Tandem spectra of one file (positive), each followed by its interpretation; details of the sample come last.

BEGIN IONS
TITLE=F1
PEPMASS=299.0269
184.007 100
120.044 77 C7H6NO+ (loss of C3H5N3O2S2)
148.049 59
116.029 36
136.039 36 C7H6NO2+ (loss of C3H5N3OS2)
108.044 29 C6H6NO+ (loss of C4H5N3O2S2)
185.009 9
121.047 8
112.080 7
186.006 7
105.037 6
138.053 5
118.022 5
153.098 5
196.096 5
140.052 4 C7H10NS+ (loss of C3HN3O3S)
111.042 4
191.006 4 C4H7N4OS2+ (loss of C6H4O2)
END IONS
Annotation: Likely formula C10H10N4O3S2 ([M+H]+, ion C10H11N4O3S2+). RT = 2.9 min.
Candidates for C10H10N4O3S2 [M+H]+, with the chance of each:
- Cc1nnc(NS(=O)(=O)c2ccc(NC=O)cc2)s1 (in silico) 0.22
- none of these 0.78

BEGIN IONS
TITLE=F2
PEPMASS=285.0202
156.012 100 C6H6NO2S+ (loss of C4H4ClN3)
108.045 45 C6H6NO+ (loss of C4H4ClN3OS)
285.020 10 C10H10ClN4O2S+ (precursor)
110.061 7
130.017 7 C4H5ClN3+ (loss of C6H5NO2S)
109.048 5
END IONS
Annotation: Likely Sulfachloropyridazine, Nc1ccc(S(=O)(=O)Nc2ccc(Cl)nn2)cc1 (C10H9ClN4O2S, [M+H]+). RT = 2.9 min.
Candidates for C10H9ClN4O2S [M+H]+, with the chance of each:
- Sulfachloropyridazine, Nc1ccc(S(=O)(=O)Nc2ccc(Cl)nn2)cc1 0.88
- Sulfaclozine, Nc1ccc(S(=O)(=O)Nc2cncc(Cl)n2)cc1 0.04
- none of these 0.08

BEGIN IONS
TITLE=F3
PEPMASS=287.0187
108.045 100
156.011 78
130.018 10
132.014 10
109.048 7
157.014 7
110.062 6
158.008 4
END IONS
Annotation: Tentative formulas, best first: C12H7ClF3N2O+ (score 0.66, explains 70%). Top candidate: [M+H]+ of C12H6ClF3N2O. Small ions: 108.045 C6H6NO+. RT = 2.9 min

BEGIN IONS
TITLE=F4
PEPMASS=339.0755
156.075 100
154.060 93 C6H8N3O2+ (loss of C7H7NO3S)
155.069 87 C6H9N3O2+•
339.077 80 C13H15N4O5S+ (precursor)
184.006 49 C7H6NO3S+ (loss of C6H9N3O2)
273.100 40
126.065 29 C5H8N3O+
201.056 17 C7H11N3O2S+•
157.050 16
136.036 13
125.056 13 C2H9N2O4+
198.021 13 C8H8NO3S+ (loss of C5H7N3O2)
148.050 12 C7H6N3O+ (loss of C6H9NO4S)
218.024 10 C6H8N3O4S+ (loss of C7H7NO)
157.081 10
236.033 8 C6H10N3O5S+ (loss of C7H5N)
219.025 8
127.044 7
END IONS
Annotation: Likely formula C13H14N4O5S ([M+H]+, ion C13H15N4O5S+). Class: Benzene and substituted derivatives. RT = 3.6 min.
Candidates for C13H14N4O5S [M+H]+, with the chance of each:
- COc1cc(NS(=O)(=O)c2ccc(NC=O)cc2)nc(OC)n1 0.49
- COc1cc(OC)nc(NS(=O)(=O)c2ccc(NC=O)cc2)n1 (in silico) 0.06
- none of these 0.45

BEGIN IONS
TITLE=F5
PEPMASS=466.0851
156.012 100
310.070 51
155.069 42 C6H9N3O2+•
156.077 41 C6H10N3O2+
466.085 34 C18H20N5O6S2+ (precursor)
183.093 21
154.063 16 C8H10O3+•
277.065 16
218.024 15
246.121 15
243.088 13
245.107 13
108.046 12
322.125 10
244.098 9
231.092 9
379.010 8
275.056 8
END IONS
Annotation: Likely formula C18H19N5O6S2 ([M+H]+, ion C18H20N5O6S2+). Class: Benzene and substituted derivatives. RT = 4.2 min.
Candidates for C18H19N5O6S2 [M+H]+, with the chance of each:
- COc1cc(NS(=O)(=O)c2ccc(NS(=O)(=O)c3ccc(N)cc3)cc2)nc(OC)n1 0.20
- COc1ncnc(NS(=O)(=O)c2ccc(NS(=O)(=O)c3ccc(N)cc3)cc2)c1OC 0.16
- none of these 0.64

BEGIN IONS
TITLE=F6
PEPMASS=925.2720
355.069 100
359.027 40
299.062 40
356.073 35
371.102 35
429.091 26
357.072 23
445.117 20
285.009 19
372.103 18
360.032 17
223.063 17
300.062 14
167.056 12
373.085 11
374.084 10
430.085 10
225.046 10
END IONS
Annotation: Reads as siloxane background ion. RT = 9.0 min

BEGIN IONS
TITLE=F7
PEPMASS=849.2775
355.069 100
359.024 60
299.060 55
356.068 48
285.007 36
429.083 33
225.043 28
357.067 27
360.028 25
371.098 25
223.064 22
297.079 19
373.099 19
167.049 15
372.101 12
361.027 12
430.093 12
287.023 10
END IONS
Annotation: Reads as siloxane background ion. RT = 9.7 min

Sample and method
Mass spectrometer: maXis
Run type: standard
Material: standard mix: sulfamethazine, sulfamethizole, sulfachloropyridazine, sulfadimethoxine, amitriptyline, coumarin
Extract: methanol (100%)
Method: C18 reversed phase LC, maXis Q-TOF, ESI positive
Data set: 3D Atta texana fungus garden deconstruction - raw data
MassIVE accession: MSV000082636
